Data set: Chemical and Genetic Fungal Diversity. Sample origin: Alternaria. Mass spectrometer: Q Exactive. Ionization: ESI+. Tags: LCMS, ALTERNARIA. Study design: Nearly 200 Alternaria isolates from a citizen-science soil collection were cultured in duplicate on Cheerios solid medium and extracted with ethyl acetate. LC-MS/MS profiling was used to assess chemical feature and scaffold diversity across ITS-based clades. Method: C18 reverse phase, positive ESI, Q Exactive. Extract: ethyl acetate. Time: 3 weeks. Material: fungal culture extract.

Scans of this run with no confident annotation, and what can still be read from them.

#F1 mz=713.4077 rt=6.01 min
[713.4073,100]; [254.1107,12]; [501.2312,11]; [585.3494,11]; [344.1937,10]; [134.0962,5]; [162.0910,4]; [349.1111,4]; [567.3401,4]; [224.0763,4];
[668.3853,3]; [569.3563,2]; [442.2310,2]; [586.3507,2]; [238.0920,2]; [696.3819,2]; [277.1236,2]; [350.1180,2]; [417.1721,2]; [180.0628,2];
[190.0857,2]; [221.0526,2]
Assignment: Ion C36H58N4NaO9+, likely [M+Na]+ of C36H58N4O9; structure open. Another ion of the same compound would help confirm this. Estimated probability 0.79.
Assigned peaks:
- 713.4073 C36H58N4NaO9+ (precursor)
- 696.3819 C36H55N3NaO9+
- 668.3853 C35H55N3NaO8+
- 417.1721 C18H26N4NaO6+
- 349.1111 C13H18N4NaO6+
- 344.1937 C17H27N3NaO3+
- 254.1107 C9H17N3NaO4+
- 238.0920 C8H16NO7+
- 224.0763 C7H14NO7+
- 221.0526 C8H10N2NaO4+
- 190.0857 C11H12NO2+
- 180.0628 C7H11NNaO3+
- 162.0910 C10H12NO+
- 134.0962 C9H12N+

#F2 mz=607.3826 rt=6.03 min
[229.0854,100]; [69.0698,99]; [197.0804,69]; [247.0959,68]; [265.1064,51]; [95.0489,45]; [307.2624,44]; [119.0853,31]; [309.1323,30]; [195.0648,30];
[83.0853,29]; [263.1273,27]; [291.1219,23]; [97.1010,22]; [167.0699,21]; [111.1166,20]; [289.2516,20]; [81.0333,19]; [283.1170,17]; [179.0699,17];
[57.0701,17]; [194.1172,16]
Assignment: Ion formula probably C34H55O9+. Estimated probability 0.81.
Assigned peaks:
- 309.1323 C16H21O6+
- 307.2624 C20H35O2+
- 291.1219 C16H19O5+
- 289.2516 C20H33O+
- 283.1170 C14H19O6+
- 265.1064 C14H17O5+
- 263.1273 C15H19O4+
- 247.0959 C14H15O4+
- 229.0854 C14H13O3+
- 197.0804 C10H13O4+
- 195.0648 C10H11O4+
- 179.0699 C10H11O3+
- 167.0699 C9H11O3+
- 119.0853 C9H11+
- 111.1166 C8H15+
- 97.1010 C7H13+
- 95.0489 C6H7O+
- 83.0853 C6H11+
- 81.0333 C5H5O+
- 69.0698 C5H9+
- 57.0701 C4H9+

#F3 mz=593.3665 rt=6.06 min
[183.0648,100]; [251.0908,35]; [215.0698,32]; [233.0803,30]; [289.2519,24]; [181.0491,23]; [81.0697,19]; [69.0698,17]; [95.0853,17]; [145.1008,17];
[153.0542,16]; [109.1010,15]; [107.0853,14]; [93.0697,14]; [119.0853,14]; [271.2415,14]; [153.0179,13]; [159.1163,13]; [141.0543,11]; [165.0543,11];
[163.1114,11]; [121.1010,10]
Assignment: Ion formula probably C33H53O9+. Estimated probability 0.79.
Assigned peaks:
- 289.2519 C20H33O+
- 271.2415 C20H31+
- 251.0908 C13H15O5+
- 233.0803 C13H13O4+
- 215.0698 C13H11O3+
- 183.0648 C9H11O4+
- 181.0491 C9H9O4+
- 165.0543 C9H9O3+
- 163.1114 C11H15O+
- 159.1163 C12H15+
- 153.0542 C8H9O3+
- 153.0179 C7H5O4+
- 145.1008 C11H13+
- 141.0543 C7H9O3+
- 121.1010 C9H13+
- 119.0853 C9H11+
- 109.1010 C8H13+
- 107.0853 C8H11+
- 95.0853 C7H11+
- 93.0697 C7H9+
- 81.0697 C6H9+
- 69.0698 C5H9+

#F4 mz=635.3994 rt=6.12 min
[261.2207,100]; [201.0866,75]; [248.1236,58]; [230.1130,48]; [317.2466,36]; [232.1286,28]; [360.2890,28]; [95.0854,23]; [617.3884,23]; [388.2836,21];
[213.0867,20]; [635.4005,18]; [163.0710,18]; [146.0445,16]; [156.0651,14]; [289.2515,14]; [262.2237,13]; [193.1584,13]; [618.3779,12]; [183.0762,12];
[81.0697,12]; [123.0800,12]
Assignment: Ion formula probably C33H55N4O8+. Another ion of the same compound would help confirm this. Estimated probability 0.81.
Assigned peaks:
- 635.4005 C33H55N4O8+ (precursor)
- 617.3884 C33H53N4O7+
- 388.2836 C24H38NO3+
- 360.2890 C23H38NO2+
- 317.2466 C21H33O2+
- 289.2515 C20H33O+
- 261.2207 C18H29O+
- 248.1236 C9H18N3O5+
- 232.1286 C9H18N3O4+
- 230.1130 C9H16N3O4+
- 213.0867 C9H13N2O4+
- 201.0866 C8H13N2O4+
- 193.1584 C13H21O+
- 183.0762 C8H11N2O3+
- 163.0710 C5H11N2O4+
- 156.0651 C7H10NO3+
- 146.0445 C5H8NO4+
- 123.0800 C8H11O+
- 95.0854 C7H11+
- 81.0697 C6H9+

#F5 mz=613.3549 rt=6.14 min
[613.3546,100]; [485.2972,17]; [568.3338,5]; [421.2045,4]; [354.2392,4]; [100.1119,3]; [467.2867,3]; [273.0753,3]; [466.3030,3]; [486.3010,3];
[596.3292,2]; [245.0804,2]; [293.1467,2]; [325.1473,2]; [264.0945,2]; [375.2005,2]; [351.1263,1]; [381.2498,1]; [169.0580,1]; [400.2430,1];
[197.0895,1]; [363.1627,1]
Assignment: Ion C31H50N4NaO7+, likely [M+Na]+ of C31H50N4O7; structure open. Another ion of the same compound would help confirm this. Estimated probability 0.75.
Assigned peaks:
- 613.3546 C31H50N4NaO7+ (precursor)
- 596.3292 C31H47N3NaO7+
- 568.3338 C30H47N3NaO6+
- 466.3030 C26H41N3NaO3+
- 421.2045 C18H30N4NaO6+
- 400.2430 C19H34N3O6+
- 363.1627 C15H24N4NaO5+
- 351.1263 C13H20N4NaO6+
- 325.1473 C12H22N4NaO5+
- 293.1467 C13H22N2NaO4+
- 264.0945 C10H15N3NaO4+
- 245.0804 C14H13O4+
- 197.0895 C7H14N2NaO3+
- 169.0580 C5H10N2NaO3+
- 100.1119 C6H14N+

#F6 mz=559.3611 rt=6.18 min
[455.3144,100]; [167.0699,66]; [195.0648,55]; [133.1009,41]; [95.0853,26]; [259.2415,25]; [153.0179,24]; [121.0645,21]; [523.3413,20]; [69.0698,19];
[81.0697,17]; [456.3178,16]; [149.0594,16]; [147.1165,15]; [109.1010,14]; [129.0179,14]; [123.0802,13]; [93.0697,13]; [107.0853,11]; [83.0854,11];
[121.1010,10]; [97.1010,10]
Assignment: Ion formula probably C33H51O7+. Estimated probability 0.83.
Assigned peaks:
- 523.3413 C33H47O5+
- 455.3144 C29H43O4+
- 259.2415 C19H31+
- 195.0648 C10H11O4+
- 167.0699 C9H11O3+
- 153.0179 C7H5O4+
- 149.0594 C9H9O2+
- 147.1165 C11H15+
- 133.1009 C10H13+
- 129.0179 C5H5O4+
- 123.0802 C8H11O+
- 121.1010 C9H13+
- 121.0645 C8H9O+
- 109.1010 C8H13+
- 107.0853 C8H11+
- 97.1010 C7H13+
- 95.0853 C7H11+
- 93.0697 C7H9+
- 83.0854 C6H11+
- 81.0697 C6H9+
- 69.0698 C5H9+

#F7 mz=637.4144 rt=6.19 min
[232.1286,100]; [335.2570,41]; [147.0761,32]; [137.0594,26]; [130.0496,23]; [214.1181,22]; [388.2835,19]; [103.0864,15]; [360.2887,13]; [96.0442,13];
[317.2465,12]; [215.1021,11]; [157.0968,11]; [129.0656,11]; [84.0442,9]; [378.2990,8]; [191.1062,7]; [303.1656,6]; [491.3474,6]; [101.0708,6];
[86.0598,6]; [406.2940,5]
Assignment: Ion formula probably C33H57N4O8+. Another ion of the same compound would help confirm this. Estimated probability 0.66.
Assigned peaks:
- 491.3474 C28H47N2O5+
- 406.2940 C24H40NO4+
- 388.2835 C24H38NO3+
- 378.2990 C23H40NO3+
- 360.2887 C23H38NO2+
- 335.2570 C21H35O3+
- 317.2465 C21H33O2+
- 303.1656 C12H23N4O5+
- 232.1286 C9H18N3O4+
- 215.1021 C9H15N2O4+
- 214.1181 C9H16N3O3+
- 191.1062 C12H15O2+
- 157.0968 C7H13N2O2+
- 147.0761 C5H11N2O3+
- 137.0594 C8H9O2+
- 130.0496 C5H8NO3+
- 129.0656 C5H9N2O2+
- 103.0864 C4H11N2O+
- 101.0708 C4H9N2O+
- 96.0442 C5H6NO+
- 86.0598 C4H8NO+
- 84.0442 C4H6NO+

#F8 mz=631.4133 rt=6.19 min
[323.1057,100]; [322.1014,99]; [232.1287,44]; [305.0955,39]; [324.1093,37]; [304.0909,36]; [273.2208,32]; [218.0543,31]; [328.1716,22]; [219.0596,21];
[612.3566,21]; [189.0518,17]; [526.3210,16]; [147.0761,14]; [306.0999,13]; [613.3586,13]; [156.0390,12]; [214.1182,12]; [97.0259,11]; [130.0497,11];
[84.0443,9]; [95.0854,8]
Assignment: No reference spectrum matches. Formula: undetermined. By mass alone: 147.0761 C5H11N2O3+, 130.0497 C5H8NO3+, 95.0854 C7H11+, 84.0443 C4H6NO+.

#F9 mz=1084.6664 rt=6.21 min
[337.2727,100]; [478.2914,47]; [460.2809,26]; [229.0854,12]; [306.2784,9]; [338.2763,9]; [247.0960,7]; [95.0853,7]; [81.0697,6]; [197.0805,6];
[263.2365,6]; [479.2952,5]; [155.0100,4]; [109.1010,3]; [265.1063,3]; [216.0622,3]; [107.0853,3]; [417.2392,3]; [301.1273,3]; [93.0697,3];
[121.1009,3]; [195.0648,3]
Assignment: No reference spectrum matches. Formula: undetermined. By mass alone: 95.0853 C7H11+, 81.0697 C6H9+.

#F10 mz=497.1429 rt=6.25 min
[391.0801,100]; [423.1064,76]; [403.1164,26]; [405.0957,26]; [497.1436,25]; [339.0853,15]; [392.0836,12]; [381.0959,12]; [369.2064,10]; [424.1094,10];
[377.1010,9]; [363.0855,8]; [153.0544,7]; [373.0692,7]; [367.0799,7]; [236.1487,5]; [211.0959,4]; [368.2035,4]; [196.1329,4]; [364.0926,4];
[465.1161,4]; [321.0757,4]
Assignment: Ion formula probably C26H25O10+. Estimated probability 0.83.
Assigned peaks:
- 497.1436 C26H25O10+ (precursor)
- 465.1161 C25H21O9+
- 423.1064 C23H19O8+
- 405.0957 C23H17O7+
- 403.1164 C24H19O6+
- 391.0801 C22H15O7+
- 381.0959 C21H17O7+
- 377.1010 C22H17O6+
- 367.0799 C20H15O7+
- 363.0855 C21H15O6+
- 339.0853 C19H15O6+
- 211.0959 C11H15O4+
- 153.0544 C8H9O3+

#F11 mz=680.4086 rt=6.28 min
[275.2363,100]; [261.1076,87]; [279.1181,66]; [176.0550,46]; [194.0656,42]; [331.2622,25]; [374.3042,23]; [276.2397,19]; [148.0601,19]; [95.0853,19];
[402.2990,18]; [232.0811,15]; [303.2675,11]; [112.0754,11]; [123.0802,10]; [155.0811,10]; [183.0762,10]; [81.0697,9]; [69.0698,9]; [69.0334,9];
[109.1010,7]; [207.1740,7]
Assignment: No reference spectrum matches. Formula candidates: C35H58N3O10+ (score 0.18, explains 100%). By mass alone: 155.0811 C7H11N2O2+, 123.0802 C8H11O+, 112.0754 C6H10NO+, 109.1010 C8H13+, 95.0853 C7H11+, 81.0697 C6H9+, 69.0698 C5H9+, 69.0334 C4H5O+.

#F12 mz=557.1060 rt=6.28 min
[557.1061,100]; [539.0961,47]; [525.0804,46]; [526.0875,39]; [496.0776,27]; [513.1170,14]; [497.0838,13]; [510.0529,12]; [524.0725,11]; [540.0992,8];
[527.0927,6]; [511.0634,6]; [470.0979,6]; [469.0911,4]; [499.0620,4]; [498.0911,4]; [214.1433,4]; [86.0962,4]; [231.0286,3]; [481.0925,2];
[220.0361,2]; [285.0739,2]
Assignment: Ion formula probably C30H21O11+. Estimated probability 0.85.
Assigned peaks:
- 557.1061 C30H21O11+ (precursor)
- 539.0961 C30H19O10+
- 526.0875 C29H18O10+•
- 525.0804 C29H17O10+
- 524.0725 C29H16O10+•
- 513.1170 C29H21O9+
- 511.0634 C28H15O10+
- 496.0776 C28H16O9+•
- 481.0925 C28H17O8+
- 470.0979 C27H18O8+•
- 469.0911 C27H17O8+
- 285.0739 C16H13O5+
- 231.0286 C12H7O5+

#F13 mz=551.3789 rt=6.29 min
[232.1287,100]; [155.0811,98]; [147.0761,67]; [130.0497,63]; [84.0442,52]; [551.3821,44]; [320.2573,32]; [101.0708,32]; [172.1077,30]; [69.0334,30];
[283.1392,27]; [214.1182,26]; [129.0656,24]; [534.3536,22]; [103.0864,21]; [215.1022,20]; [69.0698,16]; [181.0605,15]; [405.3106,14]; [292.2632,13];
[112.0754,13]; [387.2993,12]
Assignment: Ion C29H51N4O6+, likely [M+H]+ of C29H50N4O6; structure open. Estimated probability 0.90.
Assigned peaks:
- 551.3821 C29H51N4O6+ (precursor)
- 534.3536 C29H48N3O6+
- 405.3106 C24H41N2O3+
- 387.2993 C24H39N2O2+
- 320.2573 C20H34NO2+
- 292.2632 C19H34NO+
- 283.1392 C12H19N4O4+
- 232.1287 C9H18N3O4+
- 215.1022 C9H15N2O4+
- 214.1182 C9H16N3O3+
- 181.0605 C8H9N2O3+
- 172.1077 C7H14N3O2+
- 155.0811 C7H11N2O2+
- 147.0761 C5H11N2O3+
- 130.0497 C5H8NO3+
- 129.0656 C5H9N2O2+
- 112.0754 C6H10NO+
- 103.0864 C4H11N2O+
- 101.0708 C4H9N2O+
- 84.0442 C4H6NO+
- 69.0698 C5H9+
- 69.0334 C4H5O+

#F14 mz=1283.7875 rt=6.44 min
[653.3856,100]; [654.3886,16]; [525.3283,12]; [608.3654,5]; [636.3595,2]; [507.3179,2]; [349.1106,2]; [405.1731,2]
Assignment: Composition C68H108N8NaO14+; not identified further. Another ion of the same compound would help confirm this. Some main peaks are unassigned, so the spectrum may be mixed.

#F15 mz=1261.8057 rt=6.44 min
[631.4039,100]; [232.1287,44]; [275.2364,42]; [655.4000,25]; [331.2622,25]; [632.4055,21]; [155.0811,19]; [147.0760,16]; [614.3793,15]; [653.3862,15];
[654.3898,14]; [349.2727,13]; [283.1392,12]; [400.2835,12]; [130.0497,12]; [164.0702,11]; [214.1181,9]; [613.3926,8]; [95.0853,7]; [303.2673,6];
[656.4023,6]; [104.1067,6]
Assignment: Ion C68H109N8O14+, likely [2M+H]+ of C34H54N4O7; structure open. Another ion of the same compound would help confirm this. Estimated probability 0.84.
Assigned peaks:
- 400.2835 C25H38NO3+
- 349.2727 C22H37O3+
- 331.2622 C22H35O2+
- 303.2673 C21H35O+
- 275.2364 C19H31O+
- 232.1287 C9H18N3O4+
- 214.1181 C9H16N3O3+
- 164.0702 C9H10NO2+
- 155.0811 C7H11N2O2+
- 147.0760 C5H11N2O3+
- 130.0497 C5H8NO3+
- 104.1067 C5H14NO+
- 95.0853 C7H11+
